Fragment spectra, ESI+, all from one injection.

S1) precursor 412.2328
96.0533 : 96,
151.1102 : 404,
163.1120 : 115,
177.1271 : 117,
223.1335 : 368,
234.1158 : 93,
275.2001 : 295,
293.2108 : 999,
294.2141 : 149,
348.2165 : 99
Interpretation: Ion formula probably C21H34NO7+. Estimated probability 0.68. Retention 5.0 min.
Annotated peaks: 163.1120: C11H15O+; 177.1271: C12H17O+; 223.1335: C13H19O3+; 275.2001: C18H27O2+; 293.2108: C18H29O3+; 348.2165: C20H30NO4+

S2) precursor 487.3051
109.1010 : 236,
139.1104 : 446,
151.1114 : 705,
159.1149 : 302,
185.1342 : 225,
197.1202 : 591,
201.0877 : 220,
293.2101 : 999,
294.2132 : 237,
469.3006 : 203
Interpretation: Ion formula C29H43O6+; adduct and structure open. Retention 4.4 min.

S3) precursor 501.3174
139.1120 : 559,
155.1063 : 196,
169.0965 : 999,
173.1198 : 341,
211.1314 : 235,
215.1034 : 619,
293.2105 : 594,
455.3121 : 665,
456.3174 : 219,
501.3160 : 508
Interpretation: Ion formula probably C25H45N2O8+. Estimated probability 0.54. Retention 4.4 min.
Annotated peaks: 139.1120: C9H15O+; 155.1063: C9H15O2+; 169.0965: C8H13N2O2+; 173.1198: C12H15N+•; 215.1034: C9H15N2O4+; 293.2105: C18H29O3+; 455.3121: C24H43N2O6+; 501.3160: C25H45N2O8+ (precursor)

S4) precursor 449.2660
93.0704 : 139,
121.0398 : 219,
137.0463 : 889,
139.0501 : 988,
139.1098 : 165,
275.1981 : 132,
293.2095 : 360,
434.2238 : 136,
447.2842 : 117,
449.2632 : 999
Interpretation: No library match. No confident formula. Small ions: 139.0501 C6H7N2O2+, 93.0704 C7H9+. Retention 5.0 min.

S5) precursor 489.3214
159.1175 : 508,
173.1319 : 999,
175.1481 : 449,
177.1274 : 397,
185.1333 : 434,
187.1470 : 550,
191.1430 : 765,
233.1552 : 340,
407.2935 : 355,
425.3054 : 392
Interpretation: C29H45O6+; most likely C29H44O6 as [M+H]+. No structure assigned. Estimated probability 0.89. Retention 4.9 min.
Candidates for C29H44O6 [M+H]+, with the chance of each: CC1(C)CCC2(C(=O)O)CCC3=C(CCC4C3(C)CCC3C4(C)CC(O)C(O)C3(C)C(=O)O)C2C1, p=15%; other, p=85%
Annotated peaks: 159.1175: C12H15+; 173.1319: C13H17+; 175.1481: C13H19+; 177.1274: C12H17O+; 185.1333: C14H17+; 191.1430: C13H19O+; 407.2935: C28H39O2+; 425.3054: C28H41O3+

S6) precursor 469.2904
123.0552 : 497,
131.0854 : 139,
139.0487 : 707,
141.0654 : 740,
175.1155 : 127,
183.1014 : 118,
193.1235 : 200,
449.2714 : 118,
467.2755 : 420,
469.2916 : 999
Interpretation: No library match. No confident formula. Small ions: 141.0654 C6H9N2O2+, 131.0854 C10H11+, 123.0552 C6H7N2O+. Retention 4.4 min.

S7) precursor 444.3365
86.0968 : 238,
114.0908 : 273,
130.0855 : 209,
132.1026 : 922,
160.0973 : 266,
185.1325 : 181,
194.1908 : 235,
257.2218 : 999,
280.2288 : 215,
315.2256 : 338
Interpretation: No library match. No confident formula. Small ions: 160.0973 C7H14NO3+, 86.0968 C5H12N+. Retention 4.4 min.

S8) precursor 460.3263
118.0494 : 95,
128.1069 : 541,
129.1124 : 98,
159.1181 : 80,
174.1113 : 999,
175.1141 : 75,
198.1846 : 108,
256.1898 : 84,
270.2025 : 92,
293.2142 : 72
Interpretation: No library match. No confident formula. Small ions: 128.1069 C7H14NO+, 118.0494 C4H8NO3+. Retention 4.6 min.

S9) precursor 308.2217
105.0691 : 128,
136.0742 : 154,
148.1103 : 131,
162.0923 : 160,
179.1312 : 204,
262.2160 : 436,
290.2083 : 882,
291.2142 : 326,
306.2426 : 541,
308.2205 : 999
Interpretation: Ion formula C18H30NO3+; adduct and structure open. Retention 4.2 min.

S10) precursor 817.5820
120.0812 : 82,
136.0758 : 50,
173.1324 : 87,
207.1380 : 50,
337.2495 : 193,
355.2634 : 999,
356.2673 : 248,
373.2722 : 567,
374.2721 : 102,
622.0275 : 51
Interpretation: Ion formula C48H81O10+; adduct and structure open. Retention 4.9 min.

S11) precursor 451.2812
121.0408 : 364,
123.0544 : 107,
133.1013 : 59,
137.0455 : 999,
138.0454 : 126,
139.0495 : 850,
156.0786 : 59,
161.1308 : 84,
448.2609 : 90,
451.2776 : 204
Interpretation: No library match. No confident formula. Small ions: 137.0455 C5H5N4O+, 133.1013 C10H13+. Retention 4.4 min.

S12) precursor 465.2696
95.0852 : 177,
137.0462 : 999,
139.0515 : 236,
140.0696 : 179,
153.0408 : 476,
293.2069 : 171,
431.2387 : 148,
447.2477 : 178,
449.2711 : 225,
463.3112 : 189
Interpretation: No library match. No confident formula. Small ions: 137.0462 C5H5N4O+, 95.0852 C7H11+. Retention 4.5 min.

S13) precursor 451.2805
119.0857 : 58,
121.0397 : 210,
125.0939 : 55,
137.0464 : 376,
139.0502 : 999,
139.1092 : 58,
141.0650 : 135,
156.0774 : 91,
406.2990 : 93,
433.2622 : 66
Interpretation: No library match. No confident formula. Small ions: 139.0502 C6H7N2O2+, 119.0857 C9H11+. Retention 4.4 min.

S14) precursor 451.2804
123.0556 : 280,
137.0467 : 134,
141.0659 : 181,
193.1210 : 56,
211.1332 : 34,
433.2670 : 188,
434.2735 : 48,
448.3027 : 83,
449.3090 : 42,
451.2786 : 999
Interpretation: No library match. No confident formula. Small ions: 141.0659 C6H9N2O2+, 123.0556 C6H7N2O+. Retention 4.7 min.

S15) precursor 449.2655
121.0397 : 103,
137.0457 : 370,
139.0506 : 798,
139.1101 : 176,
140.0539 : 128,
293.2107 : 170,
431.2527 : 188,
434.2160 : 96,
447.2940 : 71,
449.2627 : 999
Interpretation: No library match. No confident formula. Small ions: 139.0506 C6H7N2O2+, 137.0457 C5H5N4O+. Retention 5.0 min.

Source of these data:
Organism or sample type: Mus musculus
Mass spectrometer: impact
Health: healthy
Extract: methanol-water (1:1)
Material: caecum tissue
Method: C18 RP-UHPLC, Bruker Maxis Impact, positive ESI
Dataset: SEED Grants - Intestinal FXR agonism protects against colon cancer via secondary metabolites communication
